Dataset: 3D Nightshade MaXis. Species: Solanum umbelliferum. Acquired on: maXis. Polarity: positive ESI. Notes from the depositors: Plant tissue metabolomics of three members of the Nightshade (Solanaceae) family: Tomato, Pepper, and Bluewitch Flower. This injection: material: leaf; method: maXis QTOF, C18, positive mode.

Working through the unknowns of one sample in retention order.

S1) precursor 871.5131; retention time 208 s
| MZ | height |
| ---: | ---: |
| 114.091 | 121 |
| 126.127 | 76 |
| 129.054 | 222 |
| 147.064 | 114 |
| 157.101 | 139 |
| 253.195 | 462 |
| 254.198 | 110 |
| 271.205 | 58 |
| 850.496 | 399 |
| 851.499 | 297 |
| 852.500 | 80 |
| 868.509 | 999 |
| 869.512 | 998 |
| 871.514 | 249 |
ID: Fragments with one fitting formula: 126.127 C8H16N+.

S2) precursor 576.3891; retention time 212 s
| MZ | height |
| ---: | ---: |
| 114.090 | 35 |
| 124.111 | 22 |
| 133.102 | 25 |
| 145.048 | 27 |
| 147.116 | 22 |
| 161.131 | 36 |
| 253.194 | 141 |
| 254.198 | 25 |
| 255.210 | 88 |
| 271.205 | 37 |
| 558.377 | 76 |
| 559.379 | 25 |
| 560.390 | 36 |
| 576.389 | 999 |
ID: Fragments: 558.377 C33H52NO6+, 271.205 C19H27O+, 255.210 C19H27+, 161.131 C12H17+, 145.048 C6H9O4+, 114.090 C6H12NO+. Tentative composition C33H54NO7+.
Ranked candidates for C33H53NO7 [M+H]+: 0.50 3beta-{O-glucopyranosyloxy}-22alphaN-spirosol-5-ene, CC1CCC2(NC1)OC1CC3C4CC=C5CC(OC6OC(CO)C(O)C(O)C6O)CCC5(C)C4CCC3(C)C1C2C | 0.50 something else

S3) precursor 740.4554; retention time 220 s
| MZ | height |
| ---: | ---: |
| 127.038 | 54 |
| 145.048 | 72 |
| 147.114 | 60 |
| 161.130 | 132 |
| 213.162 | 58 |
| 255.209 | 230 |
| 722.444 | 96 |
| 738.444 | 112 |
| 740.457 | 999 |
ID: Peaks explained: 722.444 C39H64NO11+, 255.209 C19H27+. C39H66NO12+; most likely C39H65NO12 as [M+H]+. No structure assigned.
Ranked candidates for C39H65NO12 [M+H]+: 0.30 gamma-Tomatine, CC1CCC2(NC1)OC1CC3C4CCC5CC(OC6OC(CO)C(OC7OC(CO)C(O)C(O)C7O)C(O)C6O)CCC5(C)C4CCC3(C)C1C2C | 0.03 CC1CCC2(NC1)OC1CC3C4CCC5CC(OC6OC(COC7OC(CO)C(O)C(O)C7O)C(O)C(O)C6O)CCC5(C)C4CCC3(C)C1C2C (in silico) | 0.67 something else

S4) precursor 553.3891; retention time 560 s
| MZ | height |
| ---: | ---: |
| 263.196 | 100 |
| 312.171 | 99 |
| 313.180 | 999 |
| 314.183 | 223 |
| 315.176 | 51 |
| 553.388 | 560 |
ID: Fragment formulas: 313.180 C15H30NaO3S+, 263.196 C15H28NaO2+. C30H58NaO5S+; most likely C30H58O5S as [M+Na]+. No structure assigned.
Ranked candidates for C30H58O5S [M+Na]+: 0.37 Didodecyl 3,3'-sulphinylbispropionate, CCCCCCCCCCCCOC(=O)CC[S+]([O-])CCC(=O)OCCCCCCCCCCCC | 0.63 something else
